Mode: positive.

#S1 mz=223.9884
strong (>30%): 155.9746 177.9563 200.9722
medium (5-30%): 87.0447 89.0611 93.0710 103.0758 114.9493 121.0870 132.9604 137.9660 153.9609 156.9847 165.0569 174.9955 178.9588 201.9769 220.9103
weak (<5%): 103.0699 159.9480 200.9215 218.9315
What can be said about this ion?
Reads as inorganic or metal-containing ion. Estimated probability 0.80. Eluted at 0.3 min.

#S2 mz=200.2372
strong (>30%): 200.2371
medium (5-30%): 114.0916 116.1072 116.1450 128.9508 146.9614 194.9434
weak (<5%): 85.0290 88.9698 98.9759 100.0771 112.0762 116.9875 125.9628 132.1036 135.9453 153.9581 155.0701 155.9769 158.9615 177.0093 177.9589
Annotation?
Ion formula probably C13H30N+. Eluted at 0.3 min.

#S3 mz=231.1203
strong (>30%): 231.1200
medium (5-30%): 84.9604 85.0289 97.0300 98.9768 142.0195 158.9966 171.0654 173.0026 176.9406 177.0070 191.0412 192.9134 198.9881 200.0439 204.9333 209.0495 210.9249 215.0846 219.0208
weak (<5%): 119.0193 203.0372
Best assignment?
Ion formula probably C9H20NaO5+. A better scan would help confirm this. Eluted at 0.3 min.

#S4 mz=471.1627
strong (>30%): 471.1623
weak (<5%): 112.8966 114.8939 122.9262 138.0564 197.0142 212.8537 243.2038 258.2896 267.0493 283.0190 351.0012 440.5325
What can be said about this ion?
Composition C20H32KO10+; not identified further. This ion alone may not settle the call. Eluted at 0.3 min.

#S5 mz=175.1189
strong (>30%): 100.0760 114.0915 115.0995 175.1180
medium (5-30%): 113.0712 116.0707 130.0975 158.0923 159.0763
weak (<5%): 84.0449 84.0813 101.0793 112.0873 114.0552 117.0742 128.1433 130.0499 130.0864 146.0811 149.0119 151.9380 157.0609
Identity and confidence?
Losses from the precursor: CH3NO to 130.0975. Tentatively Arginine, NC(N)=NCCCC(N)C(=O)O (C6H14N4O2, [M+H]+). Eluted at 0.3 min.

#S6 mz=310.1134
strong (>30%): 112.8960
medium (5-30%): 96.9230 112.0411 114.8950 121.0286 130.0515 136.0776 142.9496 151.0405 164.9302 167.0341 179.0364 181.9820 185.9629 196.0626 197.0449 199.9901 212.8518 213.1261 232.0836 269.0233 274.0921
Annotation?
Losses from the precursor: 2 H2O to 274.0921. C11H20NO9+; most likely C11H19NO9 as [M+H]+. No structure assigned. Some main peaks are unassigned, so the spectrum may be mixed. Eluted at 0.3 min.

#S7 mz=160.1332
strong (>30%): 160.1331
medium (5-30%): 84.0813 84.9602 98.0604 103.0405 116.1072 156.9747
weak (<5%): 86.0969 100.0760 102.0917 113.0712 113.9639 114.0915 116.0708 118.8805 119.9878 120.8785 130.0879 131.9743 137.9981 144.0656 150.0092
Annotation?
Losses from the precursor: C2H6O to 114.0915. Composition C8H18NO2+; not identified further. Eluted at 0.3 min.

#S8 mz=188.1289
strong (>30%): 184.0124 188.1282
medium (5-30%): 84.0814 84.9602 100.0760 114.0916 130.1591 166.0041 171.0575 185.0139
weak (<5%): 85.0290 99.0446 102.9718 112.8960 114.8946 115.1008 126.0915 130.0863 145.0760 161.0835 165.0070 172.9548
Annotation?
Ion formula probably C9H18NO3+. Eluted at 0.3 min.

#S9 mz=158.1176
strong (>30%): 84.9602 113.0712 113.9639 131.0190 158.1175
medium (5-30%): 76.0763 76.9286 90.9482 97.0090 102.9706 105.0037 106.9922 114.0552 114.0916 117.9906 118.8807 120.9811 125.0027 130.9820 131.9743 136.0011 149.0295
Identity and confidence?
Ion formula probably C8H16NO2+. Some main peaks are unassigned, so the spectrum may be mixed. Eluted at 0.4 min.

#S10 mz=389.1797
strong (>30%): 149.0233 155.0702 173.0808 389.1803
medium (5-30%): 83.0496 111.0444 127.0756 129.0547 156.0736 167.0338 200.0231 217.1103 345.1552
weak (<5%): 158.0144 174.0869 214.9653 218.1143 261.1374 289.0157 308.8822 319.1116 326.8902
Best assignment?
Tentatively 1,4,7,14,17-pentaoxacyclotricosane-8,13,18,23-tetrone, O=C1CCCCC(=O)OCCOC(=O)CCCCC(=O)OCCOCCO1 (C18H28O9, [M+H]+). Estimated probability 0.64. Eluted at 0.4 min.
Possible structures for C18H28O9 [M+H]+ (probability): 0.64 1,4,7,14,17-pentaoxacyclotricosane-8,13,18,23-tetrone, O=C1CCCCC(=O)OCCOC(=O)CCCCC(=O)OCCOCCO1; 0.36 other

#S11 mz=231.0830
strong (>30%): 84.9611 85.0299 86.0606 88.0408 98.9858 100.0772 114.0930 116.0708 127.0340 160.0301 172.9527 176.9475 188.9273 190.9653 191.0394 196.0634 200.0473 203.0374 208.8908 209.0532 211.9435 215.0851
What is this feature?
Low-mass fragments fit 114.0930 C6H12NO+, 100.0772 C5H10NO+, 88.0408 C3H6NO2+, 85.0299 C4H5O2+. Eluted at 0.4 min.

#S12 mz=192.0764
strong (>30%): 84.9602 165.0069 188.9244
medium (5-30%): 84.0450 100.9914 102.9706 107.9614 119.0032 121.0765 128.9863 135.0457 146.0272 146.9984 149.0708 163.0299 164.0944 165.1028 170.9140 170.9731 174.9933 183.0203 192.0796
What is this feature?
Losses from the precursor: HNCO to 149.0708. Composition C9H10N3O2+; not identified further. A better scan would help confirm this. Some main peaks are unassigned, so the spectrum may be mixed. Eluted at 0.4 min.

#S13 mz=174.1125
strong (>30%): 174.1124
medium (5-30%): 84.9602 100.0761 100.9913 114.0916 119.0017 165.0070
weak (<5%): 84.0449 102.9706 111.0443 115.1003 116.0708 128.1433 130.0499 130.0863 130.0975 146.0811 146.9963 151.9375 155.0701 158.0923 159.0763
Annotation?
Losses from the precursor: C2H4O2 to 114.0916. C8H16NO3+; most likely C8H15NO3 as [M+H]+. No structure assigned. Estimated probability 0.88. Eluted at 0.4 min.

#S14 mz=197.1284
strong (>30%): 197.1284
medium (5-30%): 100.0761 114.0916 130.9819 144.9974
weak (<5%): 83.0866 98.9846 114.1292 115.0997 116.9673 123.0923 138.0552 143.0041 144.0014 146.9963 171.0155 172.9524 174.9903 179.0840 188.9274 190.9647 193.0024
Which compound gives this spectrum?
Composition C10H17N2O2+; not identified further. A better scan would help confirm this. Eluted at 0.4 min.

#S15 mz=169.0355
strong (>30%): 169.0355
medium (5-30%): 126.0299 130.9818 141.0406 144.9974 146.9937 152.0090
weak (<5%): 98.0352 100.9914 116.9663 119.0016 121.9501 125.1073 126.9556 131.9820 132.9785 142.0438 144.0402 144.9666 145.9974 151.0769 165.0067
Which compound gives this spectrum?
Losses from the precursor: NH3 to 152.0090, CO to 141.0406, HNCO to 126.0299. [M+H]+ of C5H4N4O3; a weak lead is Uric acid, O=c1[nH]c(=O)c2[nH]c(O)nc2[nH]1 or something close to it. Estimated probability 0.61. Eluted at 0.4 min.
Possible structures for C5H4N4O3 [M+H]+ (probability): 0.48 Uric acid, O=c1[nH]c(=O)c2[nH]c(O)nc2[nH]1; 0.03 2,4-dihydro-1H-pyrazolo[4,3-d]pyrimidine-3,5,7-trione, O=c1[nH]c(=O)c2[nH][nH]c(=O)c2[nH]1; 0.49 other

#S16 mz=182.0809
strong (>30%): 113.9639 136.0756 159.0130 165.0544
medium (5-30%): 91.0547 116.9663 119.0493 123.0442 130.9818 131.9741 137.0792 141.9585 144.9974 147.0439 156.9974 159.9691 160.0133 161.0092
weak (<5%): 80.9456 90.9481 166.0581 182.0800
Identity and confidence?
Losses from the precursor: NH3 to 165.0544, H2O + NH3 to 147.0439, CH2O2 to 136.0756. Composition C9H12NO3+; not identified further. A better scan would help confirm this. Some main peaks are unassigned, so the spectrum may be mixed. Eluted at 0.4 min.

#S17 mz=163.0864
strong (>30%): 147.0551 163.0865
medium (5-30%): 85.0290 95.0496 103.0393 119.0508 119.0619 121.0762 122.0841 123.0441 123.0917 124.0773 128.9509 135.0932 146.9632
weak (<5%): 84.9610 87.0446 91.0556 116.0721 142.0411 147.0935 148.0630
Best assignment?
Losses from the precursor: C2H2O to 121.0762. C9H11N2O+; most likely C9H10N2O as [M+H]+. No structure assigned. Estimated probability 0.85. Eluted at 0.4 min.

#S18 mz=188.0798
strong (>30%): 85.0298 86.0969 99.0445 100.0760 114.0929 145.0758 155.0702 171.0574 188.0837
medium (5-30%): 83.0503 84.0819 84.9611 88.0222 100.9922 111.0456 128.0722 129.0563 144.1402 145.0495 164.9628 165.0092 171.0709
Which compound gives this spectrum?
Low-mass fragments fit 128.0722 C6H10NO2+, 114.0929 C6H12NO+, 111.0456 C6H7O2+, 84.0819 C5H10N+. Eluted at 0.5 min.

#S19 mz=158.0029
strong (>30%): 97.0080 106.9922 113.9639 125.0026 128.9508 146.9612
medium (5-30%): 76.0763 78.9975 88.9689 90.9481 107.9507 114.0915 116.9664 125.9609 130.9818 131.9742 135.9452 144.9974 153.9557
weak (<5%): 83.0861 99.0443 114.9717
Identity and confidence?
Reads as inorganic or metal-containing ion. A better scan would help confirm this. Estimated probability 0.78. Eluted at 0.5 min.

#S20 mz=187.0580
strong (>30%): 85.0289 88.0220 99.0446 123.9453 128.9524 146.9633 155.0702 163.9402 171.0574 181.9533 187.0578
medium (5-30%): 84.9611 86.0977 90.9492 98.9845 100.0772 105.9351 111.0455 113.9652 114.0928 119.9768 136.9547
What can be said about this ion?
Not annotated. Eluted at 0.5 min.

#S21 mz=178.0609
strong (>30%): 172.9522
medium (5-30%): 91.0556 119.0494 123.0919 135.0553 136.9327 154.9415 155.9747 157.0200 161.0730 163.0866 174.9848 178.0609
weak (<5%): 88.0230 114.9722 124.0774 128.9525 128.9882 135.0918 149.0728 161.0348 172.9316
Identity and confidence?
Losses from the precursor: HNCO to 135.0553. C8H8N3O2+; most likely C8H7N3O2 as [M+H]+. No structure assigned. Some main peaks are unassigned, so the spectrum may be mixed. Eluted at 0.5 min.

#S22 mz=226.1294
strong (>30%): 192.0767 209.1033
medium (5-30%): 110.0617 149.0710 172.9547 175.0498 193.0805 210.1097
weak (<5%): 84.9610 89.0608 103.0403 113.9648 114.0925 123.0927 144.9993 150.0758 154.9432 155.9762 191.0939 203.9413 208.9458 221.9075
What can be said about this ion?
Losses from the precursor: NH3 to 209.1033. Ion formula probably C9H16N5O2+. Some main peaks are unassigned, so the spectrum may be mixed. Eluted at 0.5 min.

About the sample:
Species: Homo sapiens
Mass spectrometer: Q Exactive
Preparation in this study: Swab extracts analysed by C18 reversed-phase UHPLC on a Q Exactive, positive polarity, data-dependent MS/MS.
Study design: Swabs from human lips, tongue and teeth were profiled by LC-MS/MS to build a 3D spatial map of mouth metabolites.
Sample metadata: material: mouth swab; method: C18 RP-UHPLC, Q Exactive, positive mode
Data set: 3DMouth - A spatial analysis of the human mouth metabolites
